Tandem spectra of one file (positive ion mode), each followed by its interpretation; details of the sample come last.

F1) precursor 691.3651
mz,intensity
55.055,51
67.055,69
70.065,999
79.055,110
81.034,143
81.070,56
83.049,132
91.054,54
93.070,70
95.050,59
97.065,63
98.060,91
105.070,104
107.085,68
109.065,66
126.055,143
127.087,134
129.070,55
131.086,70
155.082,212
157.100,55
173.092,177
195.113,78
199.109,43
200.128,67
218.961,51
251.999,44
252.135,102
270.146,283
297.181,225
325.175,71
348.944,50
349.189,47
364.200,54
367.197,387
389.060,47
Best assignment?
Fragments with one fitting formula: 173.092 C7H13N2O3+, 155.082 C7H11N2O2+, 70.065 C4H8N+. Formula candidates: C32H55N2O14+, score 0.26. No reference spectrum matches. Elutes at 167 s.

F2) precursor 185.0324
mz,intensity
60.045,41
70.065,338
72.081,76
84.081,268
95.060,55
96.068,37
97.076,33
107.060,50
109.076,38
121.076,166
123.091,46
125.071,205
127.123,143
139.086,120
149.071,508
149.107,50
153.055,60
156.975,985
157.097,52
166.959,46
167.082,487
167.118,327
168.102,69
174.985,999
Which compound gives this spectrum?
No formula scored well. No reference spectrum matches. Elutes at 16 s.

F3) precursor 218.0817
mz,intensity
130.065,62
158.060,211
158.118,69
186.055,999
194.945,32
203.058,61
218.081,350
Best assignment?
Losses from the precursor: CH4O to 186.055, C2H4O2 to 158.060. Peaks explained: 186.055 C11H8NO2+, 158.060 C10H8NO+, 130.065 C9H8N+. Ion C12H12NO3+, likely [M+H]+ of C12H11NO3; structure open. Elutes at 49 s.

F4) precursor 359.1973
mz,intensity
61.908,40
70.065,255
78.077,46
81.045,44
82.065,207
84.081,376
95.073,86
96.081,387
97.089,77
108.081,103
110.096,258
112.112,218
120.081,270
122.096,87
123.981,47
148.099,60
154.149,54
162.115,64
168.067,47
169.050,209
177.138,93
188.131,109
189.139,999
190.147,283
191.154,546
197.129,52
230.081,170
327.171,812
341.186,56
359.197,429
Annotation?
Losses from the precursor: CH4O to 327.171. Main product ions: 327.171 C19H23N2O3+, 189.139 C12H17N2+. Ion C20H27N2O4+, likely [M+H]+ of C20H26N2O4; structure open. Elutes at 38 s.

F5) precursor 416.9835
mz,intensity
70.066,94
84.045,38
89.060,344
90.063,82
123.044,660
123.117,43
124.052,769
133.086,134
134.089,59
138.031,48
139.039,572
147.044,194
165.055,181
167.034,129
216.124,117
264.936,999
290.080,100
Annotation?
Fragments with one fitting formula: 139.039 C7H7O3+, 123.044 C7H7O2+, 89.060 C4H9O2+. No formula scored well. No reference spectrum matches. Elutes at 145 s.

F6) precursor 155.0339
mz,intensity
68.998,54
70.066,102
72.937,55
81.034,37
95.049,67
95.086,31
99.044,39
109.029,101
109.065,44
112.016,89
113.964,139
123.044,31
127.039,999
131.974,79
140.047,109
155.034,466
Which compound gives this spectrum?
Losses from the precursor: CO to 127.039, CH2O2 to 109.029. Fragments with one fitting formula: 127.039 C6H7O3+, 109.029 C6H5O2+, 95.049 C6H7O+. No formula scored well. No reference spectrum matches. Elutes at 87 s.

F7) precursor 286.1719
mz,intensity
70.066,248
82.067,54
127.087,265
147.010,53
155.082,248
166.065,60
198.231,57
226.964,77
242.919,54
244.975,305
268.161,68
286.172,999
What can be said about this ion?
Losses from the precursor: H2O to 268.161. Fragments with one fitting formula: 70.066 C4H8N+. No formula scored well. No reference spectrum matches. Elutes at 83 s.

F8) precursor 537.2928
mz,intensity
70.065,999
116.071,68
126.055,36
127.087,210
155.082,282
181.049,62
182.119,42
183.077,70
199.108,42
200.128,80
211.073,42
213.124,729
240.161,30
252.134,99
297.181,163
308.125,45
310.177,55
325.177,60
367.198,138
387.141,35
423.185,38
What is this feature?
Fragments with one fitting formula: 155.082 C7H11N2O2+, 127.087 C6H11N2O+, 70.065 C4H8N+. No formula scored well. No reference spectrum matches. Elutes at 172 s.

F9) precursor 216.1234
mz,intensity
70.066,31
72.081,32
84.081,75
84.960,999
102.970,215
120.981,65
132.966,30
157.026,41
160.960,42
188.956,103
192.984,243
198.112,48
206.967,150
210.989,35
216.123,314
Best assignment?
Tentative composition C10H18NO4+. Another ion of the same compound would help confirm this. Some main peaks are unassigned, so the spectrum may be mixed. Elutes at 14 s.

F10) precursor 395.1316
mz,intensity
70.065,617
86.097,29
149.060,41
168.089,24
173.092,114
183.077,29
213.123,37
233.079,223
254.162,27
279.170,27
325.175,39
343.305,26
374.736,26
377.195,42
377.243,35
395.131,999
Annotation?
Losses from the precursor: C6H10O5 to 233.079. Fragments with one fitting formula: 173.092 C7H13N2O3+, 70.065 C4H8N+. Formula candidates: C15H19N6O7+, score 0.13. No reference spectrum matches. Elutes at 166 s.

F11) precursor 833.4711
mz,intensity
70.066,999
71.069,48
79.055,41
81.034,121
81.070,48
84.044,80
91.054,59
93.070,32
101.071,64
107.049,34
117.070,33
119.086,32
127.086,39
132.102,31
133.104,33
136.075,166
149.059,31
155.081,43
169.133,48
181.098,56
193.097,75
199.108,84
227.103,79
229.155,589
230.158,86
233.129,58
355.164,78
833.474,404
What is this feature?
Fragments with one fitting formula: 136.075 C8H10NO+, 81.034 C5H5O+, 70.066 C4H8N+. No formula scored well. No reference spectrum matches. Elutes at 183 s.

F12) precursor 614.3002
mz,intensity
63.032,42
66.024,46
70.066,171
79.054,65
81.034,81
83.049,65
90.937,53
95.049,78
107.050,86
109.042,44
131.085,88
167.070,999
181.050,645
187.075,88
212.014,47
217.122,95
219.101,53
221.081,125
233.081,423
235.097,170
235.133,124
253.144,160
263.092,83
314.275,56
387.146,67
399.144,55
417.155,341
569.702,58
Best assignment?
Ion C26H48NO15+, likely [M+NH4]+ of C26H44O15; structure open. A better scan would help confirm this. Elutes at 162 s.

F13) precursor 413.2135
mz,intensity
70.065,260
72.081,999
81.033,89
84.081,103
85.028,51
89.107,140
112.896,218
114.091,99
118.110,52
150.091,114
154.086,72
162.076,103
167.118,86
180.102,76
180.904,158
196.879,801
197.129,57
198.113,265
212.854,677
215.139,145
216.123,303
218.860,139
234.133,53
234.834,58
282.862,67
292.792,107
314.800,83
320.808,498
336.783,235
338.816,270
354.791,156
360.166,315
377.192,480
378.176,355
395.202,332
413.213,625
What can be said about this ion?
Losses from the precursor: H2O to 395.202, H2O + NH3 to 378.176, 2 H2O to 377.192, C12H20O10 to 89.107. Fragments with one fitting formula: 89.107 C4H13N2+, 72.081 C4H10N+, 70.065 C4H8N+. No formula scored well. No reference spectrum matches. Elutes at 15 s.

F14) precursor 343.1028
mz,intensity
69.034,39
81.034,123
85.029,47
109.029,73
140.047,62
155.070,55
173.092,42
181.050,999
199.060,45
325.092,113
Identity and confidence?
Losses from the precursor: H2O to 325.092, C6H10O5 to 181.050. Main product ions: 181.050 C9H9O4+, 81.034 C5H5O+. Tentatively COc1cc(C(=O)OCC2OC(O)C(O)C(O)C2O)cc(OC)c1O or a related isomer (C15H20O10, [M+H-H2O]+). Class: Tannins. Elutes at 157 s.
Possible structures for C15H20O10 [M+H-H2O]+ (probability): COc1cc(C(=O)OCC2OC(O)C(O)C(O)C2O)cc(OC)c1O: 59% | Benzoic acid + 1O, 2MeO, O-Hex, COc1cc(C(=O)OC2OC(CO)C(O)C(O)C2O)cc(OC)c1O: 5% | not listed: 36%

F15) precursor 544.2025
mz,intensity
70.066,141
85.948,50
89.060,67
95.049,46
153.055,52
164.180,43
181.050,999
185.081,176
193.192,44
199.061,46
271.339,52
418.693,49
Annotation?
Tentatively COc1cc(C(=O)OCC2OC(Oc3cc(OC)c(OC)c(OC)c3)C(O)C(O)C2O)cc(OC)c1O or a related isomer (C24H30O13, [M+NH4]+). Class: Tannins. Elutes at 186 s.
Possible structures for C24H30O13 [M+NH4]+ (probability): COc1cc(C(=O)OCC2OC(Oc3cc(OC)c(OC)c(OC)c3)C(O)C(O)C2O)cc(OC)c1O: 16% | COc1cc(OC)c(OC2OC(COC(=O)c3cc(OC)c(O)c(OC)c3)C(O)C(O)C2O)c(OC)c1 (in silico): 4% | not listed: 80%

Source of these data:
Source: Homo sapiens
MS platform: Q Exactive
Study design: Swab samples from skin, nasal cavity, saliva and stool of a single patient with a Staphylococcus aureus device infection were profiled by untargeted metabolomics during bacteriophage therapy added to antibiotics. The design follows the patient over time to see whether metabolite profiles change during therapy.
Clinical group: Staphylococcus aureus device infection
Treatment: bacteriophage therapy with antibiotics
Time: day 3
Material: saliva swab
Extract: methanol-water (4:1)
Method: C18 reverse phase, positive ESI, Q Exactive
Title: Bacteriophage
